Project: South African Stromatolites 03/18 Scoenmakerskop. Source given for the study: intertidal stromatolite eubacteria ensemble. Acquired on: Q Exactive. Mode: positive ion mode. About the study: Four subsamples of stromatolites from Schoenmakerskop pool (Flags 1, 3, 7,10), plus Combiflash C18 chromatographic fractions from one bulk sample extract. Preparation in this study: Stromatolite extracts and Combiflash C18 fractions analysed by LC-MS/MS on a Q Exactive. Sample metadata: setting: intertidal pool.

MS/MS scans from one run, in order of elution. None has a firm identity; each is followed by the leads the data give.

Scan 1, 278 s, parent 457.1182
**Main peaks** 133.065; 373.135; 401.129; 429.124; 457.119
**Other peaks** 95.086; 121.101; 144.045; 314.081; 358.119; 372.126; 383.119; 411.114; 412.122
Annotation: Likely formula C29H16N2O4 ([M+H]+, ion C29H17N2O4+).
Assigned peaks: 144.045: C9H6NO+; 314.081: C20H12NO3+; 373.135: C26H17N2O+ (C3O3 lost); 383.119: C27H15N2O+ (C2H2O3 lost); 401.129: C27H17N2O2+ (C2O2 lost); 411.114: C28H15N2O2+ (CH2O2 lost); 429.124: C28H17N2O3+ (CO lost); 457.119: C29H17N2O4+ precursor

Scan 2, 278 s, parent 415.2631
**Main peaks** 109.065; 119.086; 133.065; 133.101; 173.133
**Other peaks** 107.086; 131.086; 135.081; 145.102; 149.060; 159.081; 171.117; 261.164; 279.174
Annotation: Tentative composition C29H35O2+.
Structure candidates for C29H34O2 [M+H]+, most likely first: CC#CC1(O)CCC2C3CCC4=CC(=O)CCC4=C3C(c3ccc(C)c(C)c3)CC21C 5%; CC#CC1(O)CCC2C3CCC4=CC(=O)CCC4=C3C(c3ccc(CC)cc3)CC21C 5%; something else 90%
Assigned peaks: 107.086: C8H11+; 109.065: C7H9O+; 119.086: C9H11+; 131.086: C10H11+; 133.065: C9H9O+; 133.101: C10H13+; 135.081: C9H11O+; 145.102: C11H13+; 149.060: C9H9O2+; 159.081: C11H11O+; 171.117: C13H15+; 173.133: C13H17+; 261.164: C20H21+; 279.174: C20H23O+

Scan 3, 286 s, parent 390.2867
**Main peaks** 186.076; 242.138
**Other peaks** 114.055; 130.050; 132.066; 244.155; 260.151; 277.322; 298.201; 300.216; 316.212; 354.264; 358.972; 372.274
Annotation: Candidate ion formulas, none certain: C20H40NO6+, score 0.74. The first would be C20H39NO6 as [M+H]+. If C20H40NO6+: assigned ions: 354.264 C20H36NO4+, 300.216 C16H30NO4+, 260.151 C12H22NO5+, 244.155 C12H22NO4+, 186.076 C8H12NO4+, 132.066 C5H10NO3+, 114.055 C5H8NO2+. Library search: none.

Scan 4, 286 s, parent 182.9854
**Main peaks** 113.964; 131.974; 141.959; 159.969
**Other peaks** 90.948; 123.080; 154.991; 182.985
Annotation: Likely inorganic or metal-containing ion.

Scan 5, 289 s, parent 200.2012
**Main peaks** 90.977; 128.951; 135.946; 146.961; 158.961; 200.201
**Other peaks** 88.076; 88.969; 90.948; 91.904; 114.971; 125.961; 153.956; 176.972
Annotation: Tentative composition C12H26NO+. Much of the strong signal is not assigned to this ion.

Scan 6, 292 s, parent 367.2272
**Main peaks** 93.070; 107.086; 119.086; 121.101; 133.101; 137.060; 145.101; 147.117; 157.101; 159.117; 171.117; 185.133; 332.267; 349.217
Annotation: Composition C24H31O3+; not identified further.
Assigned peaks: 93.070: C7H9+; 107.086: C8H11+; 119.086: C9H11+; 121.101: C9H13+; 133.101: C10H13+; 137.060: C8H9O2+; 145.101: C11H13+; 147.117: C11H15+; 157.101: C12H13+; 159.117: C12H15+; 171.117: C13H15+; 185.133: C14H17+; 349.217: C24H29O2+ (H2O lost)

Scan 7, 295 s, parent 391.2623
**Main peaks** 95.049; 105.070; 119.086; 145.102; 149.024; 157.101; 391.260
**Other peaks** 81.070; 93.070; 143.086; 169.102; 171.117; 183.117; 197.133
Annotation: Tentative composition C27H35O2+. This scan alone may not settle the call.
Assigned peaks: 81.070: C6H9+; 93.070: C7H9+; 95.049: C6H7O+; 105.070: C8H9+; 119.086: C9H11+; 143.086: C11H11+; 145.102: C11H13+; 157.101: C12H13+; 169.102: C13H13+; 171.117: C13H15+; 183.117: C14H15+; 197.133: C15H17+; 391.260: C27H35O2+ precursor

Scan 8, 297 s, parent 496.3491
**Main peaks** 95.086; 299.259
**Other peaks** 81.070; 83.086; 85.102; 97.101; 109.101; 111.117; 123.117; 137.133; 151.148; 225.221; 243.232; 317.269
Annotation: Probably MGMG 15:0, C24H46O9, as [M+NH4]+.
Assigned peaks: 81.070: C6H9+; 83.086: C6H11+; 85.102: C6H13+; 95.086: C7H11+; 97.101: C7H13+; 109.101: C8H13+; 111.117: C8H15+; 123.117: C9H15+; 137.133: C10H17+; 151.148: C11H19+; 225.221: C15H29O+; 243.232: C15H31O2+; 299.259: C18H35O3+; 317.269: C18H37O4+

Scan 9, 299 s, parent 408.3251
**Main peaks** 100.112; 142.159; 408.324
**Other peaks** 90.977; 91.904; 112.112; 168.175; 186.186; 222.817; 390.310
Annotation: Fragments with one fitting formula: 168.175 C11H22N+, 142.159 C9H20N+, 100.112 C6H14N+. Candidate ion formulas, none certain: C28H42NO+, score 0.37; C21H47NO4P+, score 0.14. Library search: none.

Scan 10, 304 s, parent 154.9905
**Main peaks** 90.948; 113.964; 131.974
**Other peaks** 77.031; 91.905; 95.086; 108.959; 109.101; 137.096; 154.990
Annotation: Probably not a sample metabolite as such: iron adduct ion, FeC4H7N2O+.

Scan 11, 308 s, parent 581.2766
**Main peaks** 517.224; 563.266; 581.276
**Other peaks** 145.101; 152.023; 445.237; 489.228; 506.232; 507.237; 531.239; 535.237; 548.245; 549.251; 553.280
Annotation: Tentative composition C34H37N4O5+. Class: Tetrapyrroles and derivatives.
Structure candidates for C34H36N4O5 [M+H]+, most likely first: C=Cc1c(C)c2cc3nc(cc4nc(cc5[nH]c(cc1[nH]2)c(C)c5C(C)O)C(C)=C4CCC(=O)O)C(CCC(=O)O)=C3C 7%; C=Cc1c(C)c2cc3nc(cc4nc(cc5[nH]c(cc1[nH]2)c(C)c5CC)C(CO)=C4CCC(=O)O)C(CCC(=O)O)=C3C 3%; something else 90%
Assigned peaks: 489.228: C31H29N4O2+ (C3H8O3 lost); 517.224: C32H29N4O3+ (C2H8O2 lost); 531.239: C33H31N4O3+ (CH6O2 lost); 553.280: C33H37N4O4+ (CO lost); 563.266: C34H35N4O4+ (H2O lost); 581.276: C34H37N4O5+ precursor

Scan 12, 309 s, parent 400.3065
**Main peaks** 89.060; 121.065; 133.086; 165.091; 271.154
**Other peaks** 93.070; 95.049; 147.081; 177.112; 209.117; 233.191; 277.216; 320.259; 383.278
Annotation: [M+NH4]+ of C22H38O5, probably Triton X-45(n=4), CC(C)(C)CC(C)(C)c1ccc(OCCOCCOCCOCCO)cc1. Class: Benzene and substituted derivatives.
Structure candidates for C22H38O5 [M+NH4]+, most likely first: Triton X-45(n=4), CC(C)(C)CC(C)(C)c1ccc(OCCOCCOCCOCCO)cc1 79%; something else 21%
Assigned peaks: 93.070: C7H9+; 121.065: C8H9O+; 147.081: C10H11O+; 165.091: C10H13O2+; 209.117: C12H17O3+; 271.154: C14H23O5+ (*c1ccc(OCCOCCOCCOCCO)cc1); 383.278: C22H39O5+ (NH3 lost)

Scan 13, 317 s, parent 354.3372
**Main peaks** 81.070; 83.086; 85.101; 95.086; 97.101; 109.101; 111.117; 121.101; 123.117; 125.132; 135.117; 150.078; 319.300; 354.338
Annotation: Composition C22H44NO2+; not identified further. This scan alone may not settle the call.
Assigned peaks: 81.070: C6H9+; 83.086: C6H11+; 85.101: C6H13+; 95.086: C7H11+; 97.101: C7H13+; 109.101: C8H13+; 111.117: C8H15+; 121.101: C9H13+; 123.117: C9H15+; 125.132: C9H17+; 135.117: C10H15+; 319.300: C22H39O+ (H2O + NH3 lost); 354.338: C22H44NO2+ precursor

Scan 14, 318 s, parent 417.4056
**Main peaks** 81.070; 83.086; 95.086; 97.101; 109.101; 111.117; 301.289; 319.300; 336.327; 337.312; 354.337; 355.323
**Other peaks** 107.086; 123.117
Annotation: Fragments with one fitting formula: 123.117 C9H15+, 111.117 C8H15+, 109.101 C8H13+, 107.086 C8H11+, 97.101 C7H13+, 95.086 C7H11+, 83.086 C6H11+, 81.070 C6H9+. Candidate ion formulas, none certain: C24H53N2O3+, score 0.08. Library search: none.

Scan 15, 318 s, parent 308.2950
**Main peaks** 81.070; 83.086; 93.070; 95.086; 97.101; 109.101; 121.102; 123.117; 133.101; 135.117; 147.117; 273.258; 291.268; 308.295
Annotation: Likely formula C20H37NO ([M+H]+, ion C20H38NO+).
Assigned peaks: 81.070: C6H9+; 83.086: C6H11+; 93.070: C7H9+; 95.086: C7H11+; 97.101: C7H13+; 109.101: C8H13+; 121.102: C9H13+; 123.117: C9H15+; 133.101: C10H13+; 135.117: C10H15+; 147.117: C11H15+; 273.258: C20H33+ (H2O + NH3 lost); 291.268: C20H35O+ (NH3 lost); 308.295: C20H38NO+ precursor

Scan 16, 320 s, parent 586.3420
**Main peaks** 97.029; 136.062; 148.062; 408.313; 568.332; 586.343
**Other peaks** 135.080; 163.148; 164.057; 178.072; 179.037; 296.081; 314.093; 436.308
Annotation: Neutral losses: H2O to 568.332. Fragments with one fitting formula: 163.148 C12H19+, 148.062 C6H6N5+, 136.062 C5H6N5+, 97.029 C5H5O2+. Possible markers: 136.062 (protonated adenine). No confident formula. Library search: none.

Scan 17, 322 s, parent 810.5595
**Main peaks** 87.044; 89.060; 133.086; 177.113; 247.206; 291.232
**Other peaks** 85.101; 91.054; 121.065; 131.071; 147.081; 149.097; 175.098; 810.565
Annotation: [M+NH4]+ of C41H76O14; a weak lead is CCCCCCCCCc1ccc(OCCOCCOCCOCCOCCOCCOCCOCCOCCOCCOCCOCCOCCO)cc1 or something close to it.
Structure candidates for C41H76O14 [M+NH4]+, most likely first: CCCCCCCCCc1ccc(OCCOCCOCCOCCOCCOCCOCCOCCOCCOCCOCCOCCOCCO)cc1 23%; CCCCCCC(C)(C)c1ccc(OCCOCCOCCOCCOCCOCCOCCOCCOCCOCCOCCOCCOCCO)cc1 5%; CCC(C)CCC(CC)c1ccc(OCCOCCOCCOCCOCCOCCOCCOCCOCCOCCOCCOCCOCCO)cc1 5%; CCCCCC(C)(CC)c1ccc(OCCOCCOCCOCCOCCOCCOCCOCCOCCOCCOCCOCCOCCO)cc1 3%; something else 64%
Assigned peaks: 85.101: C6H13+; 87.044: C4H7O2+; 89.060: C4H9O2+; 91.054: C7H7+; 121.065: C8H9O+; 131.071: C6H11O3+; 133.086: C6H13O3+; 147.081: C10H11O+; 149.097: C10H13O+; 177.113: C8H17O4+; 247.206: C17H27O+; 291.232: C19H31O2+; 810.565: C41H80NO14+ precursor

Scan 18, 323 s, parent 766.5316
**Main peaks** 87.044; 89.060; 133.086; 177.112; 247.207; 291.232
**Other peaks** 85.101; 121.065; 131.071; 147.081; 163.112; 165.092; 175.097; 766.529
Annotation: [M+NH4]+ of C39H72O13; a weak lead is CCCCCCCCCc1ccc(OCCOCCOCCOCCOCCOCCOCCOCCOCCOCCOCCOCCO)cc1 or something close to it.
Structure candidates for C39H72O13 [M+NH4]+, most likely first: CCCCCCCCCc1ccc(OCCOCCOCCOCCOCCOCCOCCOCCOCCOCCOCCOCCO)cc1 33%; CCCCCCC(C)(C)c1ccc(OCCOCCOCCOCCOCCOCCOCCOCCOCCOCCOCCOCCO)cc1 4%; something else 63%
Assigned peaks: 85.101: C6H13+; 87.044: C4H7O2+; 89.060: C4H9O2+; 121.065: C8H9O+; 131.071: C6H11O3+; 133.086: C6H13O3+; 147.081: C10H11O+; 163.112: C11H15O+; 165.092: C10H13O2+; 175.097: C8H15O4+; 177.112: C8H17O4+; 247.207: C17H27O+; 291.232: C19H31O2+; 766.529: C39H76NO13+ precursor

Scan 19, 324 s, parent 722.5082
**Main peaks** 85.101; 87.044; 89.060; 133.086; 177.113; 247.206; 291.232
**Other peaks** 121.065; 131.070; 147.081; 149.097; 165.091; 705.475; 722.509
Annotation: [M+NH4]+ of C37H68O12; a weak lead is CCCCCCCCCc1ccc(OCCOCCOCCOCCOCCOCCOCCOCCOCCOCCOCCO)cc1 or something close to it. Class: Phenol ethers.
Structure candidates for C37H68O12 [M+NH4]+, most likely first: CCCCCCCCCc1ccc(OCCOCCOCCOCCOCCOCCOCCOCCOCCOCCOCCO)cc1 37%; CCCCCCC(C)(C)c1ccc(OCCOCCOCCOCCOCCOCCOCCOCCOCCOCCOCCO)cc1 11%; CCC(C)CCC(CC)c1ccc(OCCOCCOCCOCCOCCOCCOCCOCCOCCOCCOCCO)cc1 6%; something else 46%
Assigned peaks: 85.101: C6H13+; 87.044: C4H7O2+; 89.060: C4H9O2+; 121.065: C8H9O+; 131.070: C6H11O3+; 133.086: C6H13O3+; 147.081: C10H11O+; 149.097: C10H13O+; 165.091: C10H13O2+; 177.113: C8H17O4+; 247.206: C17H27O+; 291.232: C19H31O2+; 722.509: C37H72NO12+ precursor

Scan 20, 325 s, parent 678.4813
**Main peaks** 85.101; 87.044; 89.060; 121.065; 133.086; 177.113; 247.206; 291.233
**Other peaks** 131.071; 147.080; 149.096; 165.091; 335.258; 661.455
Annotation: [M+NH4]+ of C35H64O11; a weak lead is CCCCCCCCCc1ccc(OCCOCCOCCOCCOCCOCCOCCOCCOCCOCCO)cc1 or something close to it. Class: Phenol ethers.
Structure candidates for C35H64O11 [M+NH4]+, most likely first: CCCCCCCCCc1ccc(OCCOCCOCCOCCOCCOCCOCCOCCOCCOCCO)cc1 18%; CCCCCCC(C)(C)c1ccc(OCCOCCOCCOCCOCCOCCOCCOCCOCCOCCO)cc1 14%; CC(C)CC(C)CC(C)c1ccc(OCCOCCOCCOCCOCCOCCOCCOCCOCCOCCO)cc1 6%; something else 62%
Assigned peaks: 85.101: C6H13+; 87.044: C4H7O2+; 89.060: C4H9O2+; 121.065: C8H9O+; 131.071: C6H11O3+; 133.086: C6H13O3+; 147.080: C10H11O+; 149.096: C10H13O+; 165.091: C10H13O2+; 177.113: C8H17O4+; 247.206: C17H27O+; 291.233: C19H31O2+; 335.258: C21H35O3+; 661.455: C35H65O11+ (NH3 lost)

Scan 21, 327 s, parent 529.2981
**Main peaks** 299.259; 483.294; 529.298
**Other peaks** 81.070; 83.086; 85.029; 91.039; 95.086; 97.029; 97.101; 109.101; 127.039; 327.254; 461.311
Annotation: Neutral losses: CH2O2 to 483.294. Candidate ion formulas, none certain: C22H45N2O12+, score 0.58; C25H46NaO10+, score 0.13. If C22H45N2O12+: fragments: 483.294 C21H43N2O10+, 327.254 C19H35O4+, 299.259 C18H35O3+, 109.101 C8H13+, 97.029 C5H5O2+, 95.086 C7H11+, 91.039 C3H7O3+, 85.029 C4H5O2+, 81.070 C6H9+. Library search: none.

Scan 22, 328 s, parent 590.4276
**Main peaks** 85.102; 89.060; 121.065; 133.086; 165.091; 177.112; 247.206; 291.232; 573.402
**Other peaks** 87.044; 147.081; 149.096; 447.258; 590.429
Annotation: [M+NH4]+ of C31H56O9; a weak lead is CCCCCCCCCc1ccc(OCCOCCOCCOCCOCCOCCOCCOCCO)cc1 or something close to it. Class: Phenol ethers.
Structure candidates for C31H56O9 [M+NH4]+, most likely first: CCCCCCCCCc1ccc(OCCOCCOCCOCCOCCOCCOCCOCCO)cc1 30%; CCCCCCC(C)(C)c1ccc(OCCOCCOCCOCCOCCOCCOCCOCCO)cc1 20%; something else 50%
Assigned peaks: 85.102: C6H13+; 87.044: C4H7O2+; 121.065: C8H9O+; 147.081: C10H11O+; 149.096: C10H13O+; 165.091: C10H13O2+; 247.206: C17H27O+; 291.232: C19H31O2+; 447.258: C22H39O9+; 573.402: C31H57O9+ (NH3 lost); 590.429: C31H60NO9+ precursor

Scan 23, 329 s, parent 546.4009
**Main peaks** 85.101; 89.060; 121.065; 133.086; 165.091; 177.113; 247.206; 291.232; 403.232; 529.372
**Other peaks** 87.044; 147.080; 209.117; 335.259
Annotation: [M+NH4]+ of C29H52O8; a weak lead is CCCCCCCCCc1ccc(OCCOCCOCCOCCOCCOCCOCCO)cc1 or something close to it. Class: Benzene and substituted derivatives.
Structure candidates for C29H52O8 [M+NH4]+, most likely first: CCCCCCCCCc1ccc(OCCOCCOCCOCCOCCOCCOCCO)cc1 22%; CCCCCCC(C)(C)c1ccc(OCCOCCOCCOCCOCCOCCOCCO)cc1 18%; something else 60%
Assigned peaks: 85.101: C6H13+; 87.044: C4H7O2+; 121.065: C8H9O+; 147.080: C10H11O+; 165.091: C10H13O2+; 209.117: C12H17O3+; 247.206: C17H27O+; 291.232: C19H31O2+; 403.232: C20H35O8+; 529.372: C29H53O8+ (NH3 lost)

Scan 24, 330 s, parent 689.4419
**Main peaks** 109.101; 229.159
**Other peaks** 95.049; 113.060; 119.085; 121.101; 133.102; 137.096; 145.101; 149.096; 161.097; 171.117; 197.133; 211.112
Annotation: Likely formula C43H60O7 ([M+H]+, ion C43H61O7+). Class: Prenol lipids.
Assigned peaks: 95.049: C6H7O+; 109.101: C8H13+; 113.060: C6H9O2+; 119.085: C9H11+; 121.101: C9H13+; 133.102: C10H13+; 137.096: C9H13O+; 145.101: C11H13+; 149.096: C10H13O+; 161.097: C11H13O+; 171.117: C13H15+; 197.133: C15H17+; 211.112: C15H15O+; 229.159: C16H21O+

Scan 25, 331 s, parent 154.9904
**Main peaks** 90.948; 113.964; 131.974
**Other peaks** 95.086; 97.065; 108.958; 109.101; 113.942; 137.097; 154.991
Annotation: Probably not a sample metabolite as such: iron adduct ion, FeC4H7N2O+.

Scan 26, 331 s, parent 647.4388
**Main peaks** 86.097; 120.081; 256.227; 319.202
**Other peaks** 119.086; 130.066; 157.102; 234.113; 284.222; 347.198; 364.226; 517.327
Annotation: Fragments with one fitting formula: 120.081 C8H10N+, 86.097 C5H12N+. Possible markers: 120.081 (phenylalanine immonium), 86.097 (leucine or isoleucine immonium). Candidate ion formulas, none certain: C35H59N4O7+, score 0.16. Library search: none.

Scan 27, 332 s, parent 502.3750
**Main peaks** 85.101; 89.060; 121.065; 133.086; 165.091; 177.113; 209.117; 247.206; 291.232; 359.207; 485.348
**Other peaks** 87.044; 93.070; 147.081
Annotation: [M+NH4]+ of C27H48O7; a weak lead is CCCCCCCCCc1ccc(OCCOCCOCCOCCOCCOCCO)cc1 or something close to it. Class: Benzene and substituted derivatives.
Structure candidates for C27H48O7 [M+NH4]+, most likely first: CCCCCCC(C)(C)c1ccc(OCCOCCOCCOCCOCCOCCO)cc1 21%; CCCCCCCCCc1ccc(OCCOCCOCCOCCOCCOCCO)cc1 14%; something else 65%
Assigned peaks: 85.101: C6H13+; 87.044: C4H7O2+; 93.070: C7H9+; 121.065: C8H9O+; 147.081: C10H11O+; 165.091: C10H13O2+; 209.117: C12H17O3+; 247.206: C17H27O+; 359.207: C18H31O7+; 485.348: C27H49O7+ (NH3 lost)

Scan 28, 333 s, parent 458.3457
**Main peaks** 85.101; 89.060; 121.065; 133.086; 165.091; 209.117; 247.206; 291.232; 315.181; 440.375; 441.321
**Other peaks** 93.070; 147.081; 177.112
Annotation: [M+NH4]+ of C25H44O6; a weak lead is CCCCCCCCCc1ccc(OCCOCCOCCOCCOCCO)cc1 or something close to it. Class: Benzene and substituted derivatives.
Structure candidates for C25H44O6 [M+NH4]+, most likely first: CCCCCCC(C)(C)c1ccc(OCCOCCOCCOCCOCCO)cc1 28%; CCCCCCCCCc1ccc(OCCOCCOCCOCCOCCO)cc1 14%; something else 58%
Assigned peaks: 85.101: C6H13+; 93.070: C7H9+; 121.065: C8H9O+; 147.081: C10H11O+; 165.091: C10H13O2+; 209.117: C12H17O3+; 247.206: C17H27O+; 315.181: C16H27O6+; 441.321: C25H45O6+ (NH3 lost)

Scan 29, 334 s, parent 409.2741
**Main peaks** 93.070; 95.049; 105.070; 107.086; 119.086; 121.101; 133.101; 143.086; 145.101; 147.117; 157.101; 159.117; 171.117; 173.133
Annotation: Likely formula C27H36O3 ([M+H]+, ion C27H37O3+).
Structure candidates for C27H36O3 [M+H]+, most likely first: Apo-10'-violaxanthal, CC(C=CC=O)=CC=CC=C(C)C=CC=C(C)C=CC12OC1(C)CC(O)CC2(C)C 16%; CC(C=CC=O)=CC=CC=C(C)C=CC=C(C)C1C=C2C(C)(C)CC(O)CC2(C)O1 (in silico) 7%; something else 77%
Assigned peaks: 93.070: C7H9+; 95.049: C6H7O+; 105.070: C8H9+; 107.086: C8H11+; 119.086: C9H11+; 121.101: C9H13+; 133.101: C10H13+; 143.086: C11H11+; 145.101: C11H13+; 147.117: C11H15+; 157.101: C12H13+; 159.117: C12H15+; 171.117: C13H15+; 173.133: C13H17+
